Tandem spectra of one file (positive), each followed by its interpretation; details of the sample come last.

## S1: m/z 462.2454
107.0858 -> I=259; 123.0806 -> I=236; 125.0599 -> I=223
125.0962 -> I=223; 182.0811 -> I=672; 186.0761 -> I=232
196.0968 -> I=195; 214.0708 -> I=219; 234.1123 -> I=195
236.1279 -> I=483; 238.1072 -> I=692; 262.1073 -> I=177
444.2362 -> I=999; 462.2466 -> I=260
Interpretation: Precursor loses H2O to 444.2362. Formula candidates: C23H37NNaO7+ (score 0.60, explains 100%); C20H36N3O9+ (score 0.34, explains 96%). Top candidate: [M+Na]+ of C23H37NO7. If C23H37NNaO7+: main product ions: 444.2362 C23H35NNaO6+, 262.1073 C14H16NO4+, 238.1072 C12H16NO4+, 236.1279 C13H18NO3+, 234.1123 C13H16NO3+, 214.0708 C9H12NO5+, 196.0968 C10H14NO3+, 186.0761 C8H12NO4+, 182.0811 C9H12NO3+, 125.0962 C8H13O+, 125.0599 C7H9O2+, 123.0806 C8H11O+, 107.0858 C8H11+. Observed at 6.4 min.

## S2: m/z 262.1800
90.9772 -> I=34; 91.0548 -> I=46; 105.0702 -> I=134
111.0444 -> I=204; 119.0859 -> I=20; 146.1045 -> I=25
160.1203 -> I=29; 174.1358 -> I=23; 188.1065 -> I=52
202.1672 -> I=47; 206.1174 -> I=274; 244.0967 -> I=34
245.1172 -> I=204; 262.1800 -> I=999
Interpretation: C16H24NO2+; most likely C16H23NO2 as [M+H]+. No structure assigned. Observed at 6.2 min.
Peak assignments: 91.0548 C7H7+; 105.0702 C8H9+; 111.0444 C6H7O2+; 119.0859 C9H11+; 188.1065 C12H14NO+ loss of C4H10O; 206.1174 C12H16NO2+ loss of C4H8; 262.1800 C16H24NO2+ precursor

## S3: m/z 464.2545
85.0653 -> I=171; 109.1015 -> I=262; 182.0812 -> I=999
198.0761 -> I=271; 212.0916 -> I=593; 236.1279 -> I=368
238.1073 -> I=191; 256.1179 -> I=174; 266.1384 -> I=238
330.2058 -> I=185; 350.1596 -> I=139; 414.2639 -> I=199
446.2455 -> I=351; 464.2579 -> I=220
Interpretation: Precursor loses H2O to 446.2455. Formula candidates: C27H34N3O4+ (score 0.77, explains 87%); C25H39NO5P+ (score 0.15, explains 96%). Top candidate: [M+H]+ of C27H33N3O4. If C27H34N3O4+: peaks explained: 446.2455 C27H32N3O3+, 330.2058 C20H28NO3+, 266.1384 C14H20NO4+, 238.1073 C12H16NO4+, 236.1279 C13H18NO3+, 212.0916 C10H14NO4+, 198.0761 C9H12NO4+, 182.0812 C9H12NO3+, 109.1015 C8H13+, 85.0653 C5H9O+. Observed at 6.3 min.

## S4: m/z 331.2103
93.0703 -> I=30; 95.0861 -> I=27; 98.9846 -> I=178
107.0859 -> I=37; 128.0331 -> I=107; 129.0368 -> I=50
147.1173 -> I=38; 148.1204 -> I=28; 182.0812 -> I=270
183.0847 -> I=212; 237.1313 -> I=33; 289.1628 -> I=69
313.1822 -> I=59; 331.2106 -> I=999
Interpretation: Precursor loses C3H6 to 289.1628. By mass alone: 147.1173 C11H15+, 107.0859 C8H11+, 95.0861 C7H11+, 93.0703 C7H9+. Observed at 6.4 min.

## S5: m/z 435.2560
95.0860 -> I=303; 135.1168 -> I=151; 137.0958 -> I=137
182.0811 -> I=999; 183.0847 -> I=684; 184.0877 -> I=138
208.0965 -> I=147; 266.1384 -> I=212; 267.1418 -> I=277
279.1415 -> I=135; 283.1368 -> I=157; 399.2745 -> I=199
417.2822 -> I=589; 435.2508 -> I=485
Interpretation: By mass alone: 135.1168 C10H15+, 95.0860 C7H11+. Observed at 6.4 min.

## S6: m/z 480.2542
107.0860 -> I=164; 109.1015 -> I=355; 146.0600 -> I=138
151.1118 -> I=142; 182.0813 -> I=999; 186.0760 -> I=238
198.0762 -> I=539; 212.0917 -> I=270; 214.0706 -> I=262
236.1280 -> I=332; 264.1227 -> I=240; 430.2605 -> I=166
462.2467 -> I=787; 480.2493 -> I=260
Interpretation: Tentative composition C24H38N3O5S+. Observed at 6.2 min.
Peak assignments: 107.0860 C8H11+; 109.1015 C8H13+; 146.0600 C9H8NO+; 151.1118 C10H15O+; 182.0813 C9H12NO3+; 186.0760 C8H12NO4+; 198.0762 C9H12NO4+; 212.0917 C10H14NO4+; 214.0706 C9H12NO5+; 236.1280 C13H18NO3+; 264.1227 C14H18NO4+; 480.2493 C24H38N3O5S+ precursor
Candidates for C24H37N3O5S [M+H]+, with the chance of each: COCC(=O)Nc1nc2c(s1)CC1C(C)(CO)C(O)CCC1(C)C2CC(=O)NC1CCCC1 (37%); none of these (63%)

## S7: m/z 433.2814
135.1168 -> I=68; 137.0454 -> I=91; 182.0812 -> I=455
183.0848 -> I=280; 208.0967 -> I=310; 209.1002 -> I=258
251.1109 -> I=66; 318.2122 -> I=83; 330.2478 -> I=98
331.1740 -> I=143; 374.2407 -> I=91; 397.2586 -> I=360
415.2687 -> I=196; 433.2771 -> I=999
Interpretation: Precursor loses 2 H2O to 397.2586. By mass alone: 135.1168 C10H15+. Observed at 6.2 min.

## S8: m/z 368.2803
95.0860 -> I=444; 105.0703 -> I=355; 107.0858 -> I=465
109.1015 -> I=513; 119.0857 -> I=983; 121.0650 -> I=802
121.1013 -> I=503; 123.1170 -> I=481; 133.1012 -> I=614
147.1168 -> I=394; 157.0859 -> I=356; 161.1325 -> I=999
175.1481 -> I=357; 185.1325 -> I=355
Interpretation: C21H38NO4+; most likely C21H34O4 as [M+NH4]+. No structure assigned. Observed at 6.4 min.
Peak assignments: 95.0860 C7H11+; 105.0703 C8H9+; 107.0858 C8H11+; 109.1015 C8H13+; 119.0857 C9H11+; 121.0650 C8H9O+; 121.1013 C9H13+; 123.1170 C9H15+; 133.1012 C10H13+; 147.1168 C11H15+; 157.0859 C8H13O3+; 161.1325 C12H17+; 175.1481 C13H19+; 185.1325 C14H17+

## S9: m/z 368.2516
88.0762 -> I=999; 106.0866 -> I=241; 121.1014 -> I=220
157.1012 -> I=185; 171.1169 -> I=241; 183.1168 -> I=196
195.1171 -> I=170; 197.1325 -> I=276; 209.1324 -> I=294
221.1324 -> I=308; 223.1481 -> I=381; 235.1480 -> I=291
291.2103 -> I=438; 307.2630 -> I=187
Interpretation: By mass alone: 157.1012 C12H13+, 121.1014 C9H13+, 106.0866 C4H12NO2+, 88.0762 C4H10NO+. Observed at 6.2 min.

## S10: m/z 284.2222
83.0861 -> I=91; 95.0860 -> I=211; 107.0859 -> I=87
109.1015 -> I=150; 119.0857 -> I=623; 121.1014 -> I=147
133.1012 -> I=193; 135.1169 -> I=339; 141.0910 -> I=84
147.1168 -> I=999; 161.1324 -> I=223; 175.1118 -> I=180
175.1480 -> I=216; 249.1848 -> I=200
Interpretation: C16H30NO3+; most likely C16H26O3 as [M+NH4]+. No structure assigned. Observed at 6.3 min.
Peak assignments: 83.0861 C6H11+; 95.0860 C7H11+; 107.0859 C8H11+; 109.1015 C8H13+; 119.0857 C9H11+; 121.1014 C9H13+; 133.1012 C10H13+; 135.1169 C10H15+; 141.0910 C8H13O2+; 147.1168 C11H15+; 175.1480 C13H19+; 249.1848 C16H25O2+ loss of H2O + NH3

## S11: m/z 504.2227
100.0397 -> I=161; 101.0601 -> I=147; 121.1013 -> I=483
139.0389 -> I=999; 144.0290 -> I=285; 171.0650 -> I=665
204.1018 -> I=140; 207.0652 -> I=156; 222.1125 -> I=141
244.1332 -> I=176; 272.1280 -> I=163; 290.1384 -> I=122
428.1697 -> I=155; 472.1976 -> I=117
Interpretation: C26H34NO9+; most likely C26H33NO9 as [M+H]+. No structure assigned. Observed at 6.4 min.
Peak assignments: 100.0397 C4H6NO2+; 101.0601 C5H9O2+; 121.1013 C9H13+; 139.0389 C7H7O3+; 144.0290 C5H6NO4+; 171.0650 C8H11O4+; 204.1018 C12H14NO2+; 207.0652 C11H11O4+; 222.1125 C12H16NO3+; 244.1332 C15H18NO2+; 272.1280 C16H18NO3+; 290.1384 C16H20NO4+; 428.1697 C23H26NO7+ loss of C3H8O2; 472.1976 C25H30NO8+ loss of CH4O
Candidates for C26H33NO9 [M+H]+, with the chance of each: Antibiotic BU-2313 B, COC(=O)C1C(C)OC2(C)CC(=O)C3OC12OC(C(C)C=C(C)C=CC(O)=C1C(=O)CNC1=O)C3C (17%); COC(=O)C1C(C)OC2C(C)C(=O)C3OC21OC(C(C)C=C(C)C=CC(O)=C1C(=O)CNC1=O)C3C (15%); COC(=O)C(C)C1OC12CC(=O)C1OC2(C)OC(C(C)C=C(C)C=CC(=O)C2=C(O)NCC2=O)C1C (5%); none of these (63%)

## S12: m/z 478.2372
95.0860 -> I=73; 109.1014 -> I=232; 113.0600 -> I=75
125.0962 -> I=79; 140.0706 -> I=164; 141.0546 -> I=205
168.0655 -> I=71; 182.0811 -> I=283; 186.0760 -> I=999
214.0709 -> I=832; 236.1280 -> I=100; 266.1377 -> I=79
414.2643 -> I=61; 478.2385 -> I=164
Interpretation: By mass alone: 109.1014 C8H13+, 95.0860 C7H11+. Observed at 6.3 min.

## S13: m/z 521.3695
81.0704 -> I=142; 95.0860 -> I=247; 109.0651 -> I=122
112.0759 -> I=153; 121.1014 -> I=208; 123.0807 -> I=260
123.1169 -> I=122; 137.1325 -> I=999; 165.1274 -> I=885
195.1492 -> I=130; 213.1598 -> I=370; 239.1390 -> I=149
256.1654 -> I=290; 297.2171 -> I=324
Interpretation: By mass alone: 137.1325 C10H17+, 123.1169 C9H15+, 121.1014 C9H13+, 95.0860 C7H11+, 81.0704 C6H9+. Observed at 6.3 min.

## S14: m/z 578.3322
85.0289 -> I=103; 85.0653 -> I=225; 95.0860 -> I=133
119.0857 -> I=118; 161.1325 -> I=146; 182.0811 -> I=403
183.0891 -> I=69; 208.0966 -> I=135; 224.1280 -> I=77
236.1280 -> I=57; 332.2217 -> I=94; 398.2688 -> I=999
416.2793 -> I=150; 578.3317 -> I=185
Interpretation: [M+H]+ of C31H47NO9; a weak lead is Glucopiericidin B, CC=C(C)C(O)C(C)C=C(C)C=CCC(C)=CCc1nc(OC)c(OC)c(OC2OC(CO)C(O)C(O)C2O)c1C or something close to it. Observed at 6.3 min.
Peak assignments: 85.0289 C4H5O2+; 85.0653 C5H9O+; 95.0860 C7H11+; 119.0857 C9H11+; 161.1325 C12H17+; 182.0811 C9H12NO3+; 208.0966 C11H14NO3+; 224.1280 C12H18NO3+; 236.1280 C13H18NO3+; 332.2217 C20H30NO3+; 398.2688 C25H36NO3+; 416.2793 C25H38NO4+; 578.3317 C31H48NO9+ precursor
Candidates for C31H47NO9 [M+H]+, with the chance of each: Glucopiericidin B, CC=C(C)C(O)C(C)C=C(C)C=CCC(C)=CCc1nc(OC)c(OC)c(OC2OC(CO)C(O)C(O)C2O)c1C (14%); Glucopiericidin, CC=C(C)C(OC1OC(CO)C(O)C(O)C1O)C(C)C=C(C)C=CCC(C)=CCc1nc(OC)c(OC)c(O)c1C (10%); none of these (76%)

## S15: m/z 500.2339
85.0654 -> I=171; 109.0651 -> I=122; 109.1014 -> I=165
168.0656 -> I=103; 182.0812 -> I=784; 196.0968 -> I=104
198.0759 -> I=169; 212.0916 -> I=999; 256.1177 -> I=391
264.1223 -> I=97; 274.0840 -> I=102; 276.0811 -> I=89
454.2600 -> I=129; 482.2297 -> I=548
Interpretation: By mass alone: 109.1014 C8H13+, 85.0654 C5H9O+. Observed at 6.3 min.

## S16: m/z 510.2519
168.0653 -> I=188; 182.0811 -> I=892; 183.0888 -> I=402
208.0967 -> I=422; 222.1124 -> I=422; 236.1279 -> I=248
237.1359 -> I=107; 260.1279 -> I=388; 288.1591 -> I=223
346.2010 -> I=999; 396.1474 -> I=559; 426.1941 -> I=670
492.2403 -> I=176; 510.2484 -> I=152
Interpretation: Tentative composition C26H40NO7S+. Likely class: Prenol lipids. Observed at 6.2 min.
Peak assignments: 168.0653 C8H10NO3+; 182.0811 C9H12NO3+; 183.0888 C9H13NO3+•; 208.0967 C11H14NO3+; 222.1124 C12H16NO3+; 236.1279 C13H18NO3+; 237.1359 C13H19NO3+•; 260.1279 C15H18NO3+; 288.1591 C17H22NO3+; 346.2010 C20H28NO4+; 396.1474 C19H26NO6S+; 426.1941 C21H32NO6S+ loss of C5H8O; 492.2403 C26H38NO6S+ loss of H2O; 510.2484 C26H40NO7S+ precursor

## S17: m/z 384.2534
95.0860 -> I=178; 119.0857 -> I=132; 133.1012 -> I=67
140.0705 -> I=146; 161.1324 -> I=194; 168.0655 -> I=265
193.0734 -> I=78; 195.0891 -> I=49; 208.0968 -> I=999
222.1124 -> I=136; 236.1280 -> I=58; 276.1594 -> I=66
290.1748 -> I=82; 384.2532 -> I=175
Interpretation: C24H34NO3+; most likely C24H33NO3 as [M+H]+. No structure assigned. Observed at 6.4 min.
Peak assignments: 95.0860 C7H11+; 119.0857 C9H11+; 133.1012 C10H13+; 140.0705 C7H10NO2+; 161.1324 C12H17+; 168.0655 C8H10NO3+; 208.0968 C11H14NO3+; 222.1124 C12H16NO3+; 236.1280 C13H18NO3+; 276.1594 C16H22NO3+; 290.1748 C17H24NO3+ loss of C7H10; 384.2532 C24H34NO3+ precursor
Candidates, with the chance of each: CC=C(C)C(O)C(C)C=C(C)C=CCC(C)=CCc1cc(=O)c(OC)c(OC)[nH]1 as [M+H-H2O]+ (15%); 7-demethylpiericidin a1, CC=C(C)C(O)C(C)C=CC=CCC(C)=CCc1[nH]c(OC)c(OC)c(=O)c1C as [M+H-H2O]+ (5%); CC=C(C)C=C(C)C=C(C)C=CCC(C)=CCc1nc(O)c(OC)c(O)c1C as [M+H]+ (in silico) (5%); none of these (75%)

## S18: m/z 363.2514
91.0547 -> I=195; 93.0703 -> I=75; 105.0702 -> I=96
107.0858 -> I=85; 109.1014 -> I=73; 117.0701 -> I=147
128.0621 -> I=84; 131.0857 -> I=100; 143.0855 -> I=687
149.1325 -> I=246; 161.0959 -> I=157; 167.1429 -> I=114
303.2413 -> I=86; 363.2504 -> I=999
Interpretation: Tentative composition C20H36NaO4+. This ion alone may not settle the call. Observed at 6.4 min.
Peak assignments: 91.0547 C7H7+; 93.0703 C7H9+; 105.0702 C8H9+; 107.0858 C8H11+; 109.1014 C8H13+; 117.0701 C9H9+; 128.0621 C10H8+•; 131.0857 C10H11+; 143.0855 C11H11+; 149.1325 C11H17+; 161.0959 C11H13O+; 167.1429 C11H19O+; 363.2504 C20H36NaO4+ precursor

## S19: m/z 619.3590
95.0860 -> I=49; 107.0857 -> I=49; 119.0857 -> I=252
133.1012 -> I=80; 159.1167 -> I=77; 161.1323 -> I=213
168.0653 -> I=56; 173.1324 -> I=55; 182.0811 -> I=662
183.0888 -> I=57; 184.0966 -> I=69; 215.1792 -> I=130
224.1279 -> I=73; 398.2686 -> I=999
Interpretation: C33H51N2O9+; most likely C33H50N2O9 as [M+H]+. No structure assigned. Likely class: Prenol lipids. Observed at 6.2 min.
Peak assignments: 95.0860 C7H11+; 107.0857 C8H11+; 119.0857 C9H11+; 133.1012 C10H13+; 159.1167 C12H15+; 161.1323 C12H17+; 168.0653 C8H10NO3+; 173.1324 C13H17+; 182.0811 C9H12NO3+; 184.0966 C9H14NO3+; 215.1792 C16H23+; 224.1279 C12H18NO3+; 398.2686 C25H36NO3+

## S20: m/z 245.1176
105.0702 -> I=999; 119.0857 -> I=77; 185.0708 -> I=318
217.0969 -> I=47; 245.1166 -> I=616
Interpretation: By mass alone: 119.0857 C9H11+, 105.0702 C8H9+. Observed at 6.2 min.

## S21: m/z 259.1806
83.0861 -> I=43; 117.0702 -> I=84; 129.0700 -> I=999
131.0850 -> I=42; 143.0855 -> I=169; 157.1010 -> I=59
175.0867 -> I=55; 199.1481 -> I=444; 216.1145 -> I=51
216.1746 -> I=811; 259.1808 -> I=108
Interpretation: Tentative composition C16H23N2O+. Observed at 6.2 min.
Peak assignments: 83.0861 C6H11+; 117.0702 C9H9+; 129.0700 C10H9+; 131.0850 C10H11+; 143.0855 C11H11+; 157.1010 C12H13+; 175.0867 C10H11N2O+ loss of C6H12; 199.1481 C15H19+ loss of CH4N2O; 216.1746 C15H22N+ loss of HNCO; 259.1808 C16H23N2O+ precursor

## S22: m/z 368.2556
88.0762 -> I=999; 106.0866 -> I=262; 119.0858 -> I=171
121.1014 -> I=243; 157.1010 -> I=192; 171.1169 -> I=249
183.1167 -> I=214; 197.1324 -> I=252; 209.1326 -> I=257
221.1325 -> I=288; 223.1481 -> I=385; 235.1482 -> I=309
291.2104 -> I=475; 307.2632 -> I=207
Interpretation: By mass alone: 171.1169 C13H15+, 157.1010 C12H13+, 121.1014 C9H13+, 119.0858 C9H11+, 106.0866 C4H12NO2+, 88.0762 C4H10NO+. Formula candidates: C17H39NO5P+ (score 0.10, explains 83%). Observed at 6.2 min.

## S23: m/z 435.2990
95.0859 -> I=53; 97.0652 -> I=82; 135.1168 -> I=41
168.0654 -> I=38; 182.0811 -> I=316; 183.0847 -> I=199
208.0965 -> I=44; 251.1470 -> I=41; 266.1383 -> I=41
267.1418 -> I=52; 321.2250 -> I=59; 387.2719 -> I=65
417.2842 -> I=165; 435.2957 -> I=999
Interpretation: By mass alone: 135.1168 C10H15+, 97.0652 C6H9O+, 95.0859 C7H11+. Observed at 6.3 min.

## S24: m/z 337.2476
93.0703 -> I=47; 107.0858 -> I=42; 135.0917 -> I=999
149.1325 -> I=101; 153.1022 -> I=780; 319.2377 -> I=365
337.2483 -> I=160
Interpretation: Tentative composition C19H33N2O3+. This scan alone may not settle the call. Observed at 6.2 min.
Peak assignments: 93.0703 C7H9+; 107.0858 C8H11+; 135.0917 C8H11N2+; 149.1325 C11H17+; 153.1022 C8H13N2O+; 319.2377 C19H31N2O2+ loss of H2O; 337.2483 C19H33N2O3+ precursor

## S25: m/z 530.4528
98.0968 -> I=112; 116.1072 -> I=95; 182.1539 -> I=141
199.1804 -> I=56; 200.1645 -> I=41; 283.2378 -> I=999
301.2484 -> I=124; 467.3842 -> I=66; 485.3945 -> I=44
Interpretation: By mass alone: 98.0968 C6H12N+. Formula candidates: C29H60N3O5+ (score 0.18, explains 100%). Observed at 6.4 min.

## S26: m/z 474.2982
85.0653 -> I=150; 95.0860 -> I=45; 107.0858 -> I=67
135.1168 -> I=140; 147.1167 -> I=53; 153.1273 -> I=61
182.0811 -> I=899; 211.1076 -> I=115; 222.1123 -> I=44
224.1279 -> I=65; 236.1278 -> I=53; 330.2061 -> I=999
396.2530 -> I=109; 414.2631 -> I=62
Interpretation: Precursor loses C6H6 to 396.2530. By mass alone: 147.1167 C11H15+, 135.1168 C10H15+, 107.0858 C8H11+, 85.0653 C5H9O+. Observed at 6.3 min.

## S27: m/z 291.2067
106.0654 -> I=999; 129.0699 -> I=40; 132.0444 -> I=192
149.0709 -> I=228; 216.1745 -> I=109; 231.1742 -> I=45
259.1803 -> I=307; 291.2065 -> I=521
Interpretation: Precursor loses CH4O to 259.1803, C2H5NO2 to 216.1745. Formula candidates: C17H27N2O2+ (score 0.84, explains 100%). Top candidate: [M+H]+ of C17H26N2O2. If C17H27N2O2+: fragments: 259.1803 C16H23N2O+, 231.1742 C16H23O+, 216.1745 C15H22N+, 149.0709 C8H9N2O+, 132.0444 C8H6NO+, 129.0699 C10H9+, 106.0654 C7H8N+. Observed at 6.4 min.

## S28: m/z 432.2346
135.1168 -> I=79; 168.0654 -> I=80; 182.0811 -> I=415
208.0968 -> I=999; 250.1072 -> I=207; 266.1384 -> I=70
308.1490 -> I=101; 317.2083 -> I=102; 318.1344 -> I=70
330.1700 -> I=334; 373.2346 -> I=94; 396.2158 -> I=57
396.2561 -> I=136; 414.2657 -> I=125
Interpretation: Precursor loses HCl to 396.2561. By mass alone: 135.1168 C10H15+. Observed at 6.2 min.

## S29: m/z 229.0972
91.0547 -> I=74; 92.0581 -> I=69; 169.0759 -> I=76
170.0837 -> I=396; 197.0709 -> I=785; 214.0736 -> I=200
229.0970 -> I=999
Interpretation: C13H13N2O2+; most likely C13H12N2O2 as [M+H]+. No structure assigned. Observed at 6.3 min.
Peak assignments: 91.0547 C7H7+; 169.0759 C11H9N2+ loss of C2H4O2; 170.0837 C11H10N2+•; 197.0709 C12H9N2O+ loss of CH4O; 214.0736 C12H10N2O2+•; 229.0970 C13H13N2O2+ precursor

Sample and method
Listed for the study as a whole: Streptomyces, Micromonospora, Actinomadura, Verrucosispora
Mass spectrometer: Q Exactive
Study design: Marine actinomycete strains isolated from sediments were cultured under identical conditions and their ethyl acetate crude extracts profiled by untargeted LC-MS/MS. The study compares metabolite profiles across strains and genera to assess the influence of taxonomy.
Medium: medium A1
Material: bacterial culture crude extract
Time: 7 days
Method: Q Exactive, C18, positive mode
Strain: PTE-034
Extract: ethyl acetate
Data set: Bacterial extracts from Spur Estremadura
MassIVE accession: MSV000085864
